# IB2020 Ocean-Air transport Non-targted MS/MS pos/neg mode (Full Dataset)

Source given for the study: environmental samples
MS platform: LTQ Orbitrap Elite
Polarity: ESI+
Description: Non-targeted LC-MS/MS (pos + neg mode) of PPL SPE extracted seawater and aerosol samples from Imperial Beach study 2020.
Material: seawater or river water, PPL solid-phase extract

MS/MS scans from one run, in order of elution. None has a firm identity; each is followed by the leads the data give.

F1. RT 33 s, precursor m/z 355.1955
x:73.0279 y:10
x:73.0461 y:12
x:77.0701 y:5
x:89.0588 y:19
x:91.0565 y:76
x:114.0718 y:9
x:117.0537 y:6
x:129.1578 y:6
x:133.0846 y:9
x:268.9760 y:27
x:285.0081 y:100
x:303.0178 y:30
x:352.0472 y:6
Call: Tentative composition C15H31O9+. This spectrum alone may not be enough to confirm it. Some main peaks are unassigned, so the spectrum may be mixed.

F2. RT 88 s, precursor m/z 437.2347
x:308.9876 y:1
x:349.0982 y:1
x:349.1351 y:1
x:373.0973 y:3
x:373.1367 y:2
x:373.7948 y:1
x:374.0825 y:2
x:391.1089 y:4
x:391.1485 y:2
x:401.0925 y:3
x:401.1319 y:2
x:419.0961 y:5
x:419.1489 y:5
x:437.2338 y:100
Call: Ion formula C18H38NaO10+; adduct and structure open. Another ion of the same compound would help confirm this.

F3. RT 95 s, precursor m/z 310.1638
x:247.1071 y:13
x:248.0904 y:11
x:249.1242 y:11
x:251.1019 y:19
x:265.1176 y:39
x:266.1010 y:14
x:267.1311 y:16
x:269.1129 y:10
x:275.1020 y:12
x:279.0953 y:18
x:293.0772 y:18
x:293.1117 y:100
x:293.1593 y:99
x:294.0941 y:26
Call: No confident formula. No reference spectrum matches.

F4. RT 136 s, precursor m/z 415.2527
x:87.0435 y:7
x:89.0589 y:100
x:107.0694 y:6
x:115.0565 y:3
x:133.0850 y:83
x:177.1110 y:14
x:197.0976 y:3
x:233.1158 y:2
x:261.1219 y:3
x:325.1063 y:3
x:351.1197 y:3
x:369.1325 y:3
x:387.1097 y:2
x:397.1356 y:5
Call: [M+H]+ of C18H38O10; best candidate, uncertain: Nonaethylene glycol, OCCOCCOCCOCCOCCOCCOCCOCCOCCO.
Peak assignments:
- 87.0435 = C4H7O2+
- 89.0589 = C4H9O2+
- 107.0694 = C4H11O3+
- 133.0850 = C6H13O3+
- 177.1110 = C8H17O4+
Candidates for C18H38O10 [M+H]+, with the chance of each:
- Nonaethylene glycol, OCCOCCOCCOCCOCCOCCOCCOCCOCCO, p=0.58
- something else, p=0.42

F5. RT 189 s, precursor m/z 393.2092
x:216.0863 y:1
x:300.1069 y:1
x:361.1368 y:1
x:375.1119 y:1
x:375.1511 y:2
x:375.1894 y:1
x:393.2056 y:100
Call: Tentative composition C16H34NaO9+. Another ion of the same compound would help confirm this.

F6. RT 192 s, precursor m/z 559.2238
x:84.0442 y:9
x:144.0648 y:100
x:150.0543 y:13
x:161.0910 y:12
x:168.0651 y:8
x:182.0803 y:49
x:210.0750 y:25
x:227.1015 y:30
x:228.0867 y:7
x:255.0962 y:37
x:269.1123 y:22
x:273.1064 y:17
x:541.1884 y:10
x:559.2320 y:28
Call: C23H35N4O12+; most likely C23H34N4O12 as [M+H]+. No structure assigned.
Peak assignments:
- 84.0442 = C4H6NO+
- 144.0648 = C6H10NO3+
- 150.0543 = C8H8NO2+
- 161.0910 = C6H13N2O3+
- 168.0651 = C8H10NO3+
- 182.0803 = C9H12NO3+
- 210.0750 = C10H12NO4+
- 227.1015 = C10H15N2O4+
- 255.0962 = C11H15N2O5+
- 269.1123 = C12H17N2O5+
- 273.1064 = C11H17N2O6+

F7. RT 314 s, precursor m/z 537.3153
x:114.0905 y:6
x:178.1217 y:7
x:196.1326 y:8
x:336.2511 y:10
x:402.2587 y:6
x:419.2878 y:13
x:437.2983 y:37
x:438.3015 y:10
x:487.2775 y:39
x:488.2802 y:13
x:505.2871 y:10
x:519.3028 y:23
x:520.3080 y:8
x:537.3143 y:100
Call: Tentative composition C28H45N2O8+.
Peak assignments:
- 114.0905 = C6H12NO+
- 178.1217 = C11H16NO+
- 196.1326 = C11H18NO2+
- 336.2511 = C20H34NO3+
- 419.2878 = C24H39N2O4+
- 437.2983 = C24H41N2O5+
- 487.2775 = C27H39N2O6+
- 505.2871 = C27H41N2O7+
- 519.3028 = C28H43N2O7+
- 537.3143 = precursor

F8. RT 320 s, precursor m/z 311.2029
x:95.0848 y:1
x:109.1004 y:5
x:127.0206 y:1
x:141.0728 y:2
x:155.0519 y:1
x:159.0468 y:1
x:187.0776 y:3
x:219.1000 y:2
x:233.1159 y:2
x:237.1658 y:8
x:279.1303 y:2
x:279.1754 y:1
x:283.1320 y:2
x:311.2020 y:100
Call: Precursor loses CH4O to 279.1754. By mass alone: 109.1004 C8H13+, 95.0848 C7H11+. Tentative formulas, best first: C18H31O2S+ 0.48. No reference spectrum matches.

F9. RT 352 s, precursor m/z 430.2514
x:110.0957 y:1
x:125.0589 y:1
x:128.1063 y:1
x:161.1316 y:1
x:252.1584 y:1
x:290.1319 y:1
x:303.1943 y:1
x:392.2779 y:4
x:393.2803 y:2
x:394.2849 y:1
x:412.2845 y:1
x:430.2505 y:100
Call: By mass alone: 161.1316 C12H17+, 128.1063 C7H14NO+, 125.0589 C7H9O2+, 110.0957 C7H12N+. No confident formula. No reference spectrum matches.

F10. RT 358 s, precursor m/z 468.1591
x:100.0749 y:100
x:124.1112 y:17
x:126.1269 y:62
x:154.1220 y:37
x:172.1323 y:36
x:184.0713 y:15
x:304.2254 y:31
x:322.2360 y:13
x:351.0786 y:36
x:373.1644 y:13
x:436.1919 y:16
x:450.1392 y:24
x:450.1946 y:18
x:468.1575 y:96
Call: By mass alone: 172.1323 C9H18NO2+, 154.1220 C9H16NO+, 126.1269 C8H16N+, 124.1112 C8H14N+, 100.0749 C5H10NO+. No confident formula. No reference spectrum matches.

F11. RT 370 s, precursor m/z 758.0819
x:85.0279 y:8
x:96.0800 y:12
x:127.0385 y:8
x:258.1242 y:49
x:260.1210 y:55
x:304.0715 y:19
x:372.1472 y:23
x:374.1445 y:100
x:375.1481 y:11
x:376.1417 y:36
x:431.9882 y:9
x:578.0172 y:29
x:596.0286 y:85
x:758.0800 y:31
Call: Precursor loses C6H10O5 to 596.0286, C6H12O6 to 578.0172. By mass alone: 127.0385 C6H7O3+, 96.0800 C6H10N+, 85.0279 C4H5O2+. No confident formula. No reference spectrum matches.

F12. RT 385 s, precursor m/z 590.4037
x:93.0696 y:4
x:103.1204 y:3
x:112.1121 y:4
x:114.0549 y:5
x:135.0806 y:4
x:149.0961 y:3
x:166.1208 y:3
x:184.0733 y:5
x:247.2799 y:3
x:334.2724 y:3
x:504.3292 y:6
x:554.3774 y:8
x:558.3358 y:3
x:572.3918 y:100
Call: Tentative composition C34H56NO7+.
Peak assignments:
- 114.0549 = C5H8NO2+
- 135.0806 = C9H11O+
- 504.3292 = C29H46NO6+
- 572.3918 = C34H54NO6+

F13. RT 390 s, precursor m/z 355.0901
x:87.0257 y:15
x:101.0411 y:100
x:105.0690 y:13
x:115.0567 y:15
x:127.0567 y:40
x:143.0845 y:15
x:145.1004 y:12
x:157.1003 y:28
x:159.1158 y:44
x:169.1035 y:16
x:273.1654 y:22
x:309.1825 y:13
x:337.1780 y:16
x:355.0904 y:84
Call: By mass alone: 157.1003 C12H13+, 145.1004 C11H13+, 143.0845 C11H11+, 105.0690 C8H9+. No confident formula. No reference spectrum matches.

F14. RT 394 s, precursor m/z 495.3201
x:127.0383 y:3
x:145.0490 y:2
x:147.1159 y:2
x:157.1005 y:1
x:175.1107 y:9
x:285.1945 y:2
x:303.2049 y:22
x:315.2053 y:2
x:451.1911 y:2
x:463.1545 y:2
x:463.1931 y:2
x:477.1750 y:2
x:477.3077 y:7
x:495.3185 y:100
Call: Tentative composition C30H43N2O4+.
Peak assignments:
- 127.0383 = C6H7O3+
- 145.0490 = C6H9O4+
- 147.1159 = C11H15+
- 157.1005 = C12H13+
- 175.1107 = C12H15O+
- 285.1945 = C18H25N2O+
- 303.2049 = C18H27N2O2+
- 315.2053 = C19H27N2O2+
- 477.3077 = C30H41N2O3+
- 495.3185 = precursor

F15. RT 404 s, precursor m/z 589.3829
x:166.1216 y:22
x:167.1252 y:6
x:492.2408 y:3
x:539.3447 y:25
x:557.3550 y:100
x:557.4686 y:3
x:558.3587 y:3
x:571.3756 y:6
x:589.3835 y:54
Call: Precursor loses CH4O to 557.3550. Tentative formulas, best first: C33H53N2O7+ 0.92. If right, neutral C33H52N2O7, [M+H]+. Under C33H53N2O7+: fragment formulas: 557.3550 C32H49N2O6+, 539.3447 C32H47N2O5+, 166.1216 C10H16NO+. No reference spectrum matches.

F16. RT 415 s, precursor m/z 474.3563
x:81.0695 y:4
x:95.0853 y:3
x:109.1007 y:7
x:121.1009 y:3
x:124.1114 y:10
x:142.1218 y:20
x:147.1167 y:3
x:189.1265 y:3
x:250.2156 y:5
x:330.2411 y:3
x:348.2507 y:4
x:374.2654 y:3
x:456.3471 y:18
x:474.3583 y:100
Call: By mass alone: 142.1218 C8H16NO+, 124.1114 C8H14N+, 121.1009 C9H13+, 109.1007 C8H13+, 95.0853 C7H11+, 81.0695 C6H9+. No confident formula. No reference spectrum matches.

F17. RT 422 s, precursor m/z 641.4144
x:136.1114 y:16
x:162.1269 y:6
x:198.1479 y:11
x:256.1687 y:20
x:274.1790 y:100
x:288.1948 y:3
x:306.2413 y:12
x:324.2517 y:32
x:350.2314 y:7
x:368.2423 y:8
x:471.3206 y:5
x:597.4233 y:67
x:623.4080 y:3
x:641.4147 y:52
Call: Tentative composition C37H57N2O7+.
Peak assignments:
- 136.1114 = C9H14N+
- 162.1269 = C11H16N+
- 198.1479 = C11H20NO2+
- 256.1687 = C17H22NO+
- 274.1790 = C17H24NO2+
- 306.2413 = C19H32NO2+
- 324.2517 = C19H34NO3+
- 350.2314 = C20H32NO4+
- 597.4233 = C36H57N2O5+
- 641.4147 = precursor

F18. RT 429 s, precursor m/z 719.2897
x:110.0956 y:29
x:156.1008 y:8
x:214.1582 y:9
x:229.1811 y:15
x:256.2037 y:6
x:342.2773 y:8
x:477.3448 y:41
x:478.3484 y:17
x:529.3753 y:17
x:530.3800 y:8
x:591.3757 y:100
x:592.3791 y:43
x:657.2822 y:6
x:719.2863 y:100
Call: By mass alone: 156.1008 C8H14NO2+, 110.0956 C7H12N+. No confident formula. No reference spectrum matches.

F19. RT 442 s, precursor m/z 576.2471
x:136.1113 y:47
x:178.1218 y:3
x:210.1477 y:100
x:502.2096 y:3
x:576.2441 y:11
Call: By mass alone: 136.1113 C9H14N+. Tentative formulas, best first: C22H42NO16+ 0.39; C35H34N3O5+ 0.08. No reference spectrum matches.

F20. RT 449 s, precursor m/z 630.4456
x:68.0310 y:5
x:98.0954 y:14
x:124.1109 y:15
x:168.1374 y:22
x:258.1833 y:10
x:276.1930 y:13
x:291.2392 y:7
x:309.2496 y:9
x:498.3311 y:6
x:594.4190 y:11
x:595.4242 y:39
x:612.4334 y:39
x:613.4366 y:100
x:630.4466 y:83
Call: Tentative composition C36H60N3O6+. This scan alone may not settle the call.

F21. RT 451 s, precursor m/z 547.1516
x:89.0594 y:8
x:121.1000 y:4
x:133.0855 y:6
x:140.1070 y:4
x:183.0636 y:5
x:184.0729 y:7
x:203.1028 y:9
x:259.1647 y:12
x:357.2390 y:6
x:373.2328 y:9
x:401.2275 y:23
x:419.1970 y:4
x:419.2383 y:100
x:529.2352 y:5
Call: By mass alone: 133.0855 C6H13O3+, 89.0594 C4H9O2+. No confident formula. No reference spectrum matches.

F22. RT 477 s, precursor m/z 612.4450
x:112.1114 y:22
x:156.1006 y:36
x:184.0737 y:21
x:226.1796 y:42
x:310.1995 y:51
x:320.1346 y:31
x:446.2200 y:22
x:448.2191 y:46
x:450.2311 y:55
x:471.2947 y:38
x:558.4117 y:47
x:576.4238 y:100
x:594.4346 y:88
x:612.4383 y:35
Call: Tentative composition C34H62NO8+.
Peak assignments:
- 112.1114 = C7H14N+
- 156.1006 = C8H14NO2+
- 184.0737 = C12H10NO+
- 226.1796 = C13H24NO2+
- 310.1995 = C17H28NO4+
- 558.4117 = C34H56NO5+
- 576.4238 = C34H58NO6+
- 594.4346 = C34H60NO7+
- 612.4383 = precursor

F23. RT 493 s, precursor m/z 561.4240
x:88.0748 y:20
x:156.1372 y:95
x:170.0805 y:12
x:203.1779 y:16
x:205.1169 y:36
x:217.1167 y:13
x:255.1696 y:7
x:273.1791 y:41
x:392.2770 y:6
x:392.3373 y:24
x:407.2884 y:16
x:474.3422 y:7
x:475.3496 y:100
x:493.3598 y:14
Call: Tentative composition C33H57N2O5+.
Peak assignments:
- 88.0748 = C4H10NO+
- 156.1372 = C9H18NO+
- 170.0805 = C8H12NO3+
- 203.1779 = C15H23+
- 205.1169 = C8H17N2O4+
- 217.1167 = C9H17N2O4+
- 255.1696 = C13H23N2O3+
- 273.1791 = C13H25N2O4+
- 392.2770 = C23H38NO4+
- 392.3373 = C24H44N2O2+•
- 407.2884 = C23H39N2O4+
- 475.3496 = C28H47N2O4+
- 493.3598 = C28H49N2O5+

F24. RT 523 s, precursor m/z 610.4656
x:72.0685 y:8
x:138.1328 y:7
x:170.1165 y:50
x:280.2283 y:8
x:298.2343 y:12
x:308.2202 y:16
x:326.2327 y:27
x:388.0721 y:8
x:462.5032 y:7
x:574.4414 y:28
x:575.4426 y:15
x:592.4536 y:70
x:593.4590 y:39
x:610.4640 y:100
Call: Precursor loses H2O to 592.4536. By mass alone: 170.1165 C9H16NO2+. No confident formula. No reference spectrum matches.

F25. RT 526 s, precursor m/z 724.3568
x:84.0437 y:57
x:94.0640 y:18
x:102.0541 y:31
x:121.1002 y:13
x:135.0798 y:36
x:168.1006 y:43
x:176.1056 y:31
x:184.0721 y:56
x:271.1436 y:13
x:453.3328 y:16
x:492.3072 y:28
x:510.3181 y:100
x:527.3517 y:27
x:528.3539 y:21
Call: By mass alone: 135.0798 C9H11O+, 121.1002 C9H13+, 102.0541 C4H8NO2+, 84.0437 C4H6NO+. Commonly read as 84.0437 (glutamate or glutamine fragment), though other structures fit. Tentative formulas, best first: C42H50N3O8+ 0.08. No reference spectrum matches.

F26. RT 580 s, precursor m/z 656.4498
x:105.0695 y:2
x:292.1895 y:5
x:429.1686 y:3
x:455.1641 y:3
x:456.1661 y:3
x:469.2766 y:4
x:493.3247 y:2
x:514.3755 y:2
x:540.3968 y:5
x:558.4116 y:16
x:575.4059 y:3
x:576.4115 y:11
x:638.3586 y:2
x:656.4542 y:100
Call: By mass alone: 105.0695 C8H9+. No confident formula. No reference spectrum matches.

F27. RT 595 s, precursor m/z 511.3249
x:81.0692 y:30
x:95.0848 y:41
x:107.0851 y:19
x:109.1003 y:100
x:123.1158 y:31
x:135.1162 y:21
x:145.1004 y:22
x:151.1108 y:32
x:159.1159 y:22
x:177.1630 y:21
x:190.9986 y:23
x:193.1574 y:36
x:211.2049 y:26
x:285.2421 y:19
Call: Tentative composition C28H47O8+.
Peak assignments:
- 81.0692 = C6H9+
- 95.0848 = C7H11+
- 107.0851 = C8H11+
- 109.1003 = C8H13+
- 123.1158 = C9H15+
- 135.1162 = C10H15+
- 145.1004 = C11H13+
- 151.1108 = C10H15O+
- 159.1159 = C12H15+
- 177.1630 = C13H21+
- 193.1574 = C13H21O+
- 211.2049 = C14H27O+

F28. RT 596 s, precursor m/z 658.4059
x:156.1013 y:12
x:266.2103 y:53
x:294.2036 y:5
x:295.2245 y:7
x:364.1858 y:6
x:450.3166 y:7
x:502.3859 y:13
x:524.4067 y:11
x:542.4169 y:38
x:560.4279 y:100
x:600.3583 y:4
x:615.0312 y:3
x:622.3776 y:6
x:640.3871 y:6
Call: Precursor loses H3PO4 to 560.4279. By mass alone: 156.1013 C8H14NO2+. No confident formula. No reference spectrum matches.

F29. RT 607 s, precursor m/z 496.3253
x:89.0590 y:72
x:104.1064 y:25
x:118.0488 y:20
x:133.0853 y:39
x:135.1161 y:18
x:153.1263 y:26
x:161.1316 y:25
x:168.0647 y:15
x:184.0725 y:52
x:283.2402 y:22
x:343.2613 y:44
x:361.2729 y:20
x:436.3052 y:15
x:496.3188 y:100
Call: By mass alone: 168.0647 C8H10NO3+, 161.1316 C12H17+, 153.1263 C10H17O+, 135.1161 C10H15+, 133.0853 C6H13O3+, 118.0488 C4H8NO3+, 104.1064 C5H14NO+, 89.0590 C4H9O2+. Commonly read as 133.0853 (polyethylene glycol unit), 104.1064 (choline), 89.0590 (polyethylene glycol unit), though other structures fit. No confident formula. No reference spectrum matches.
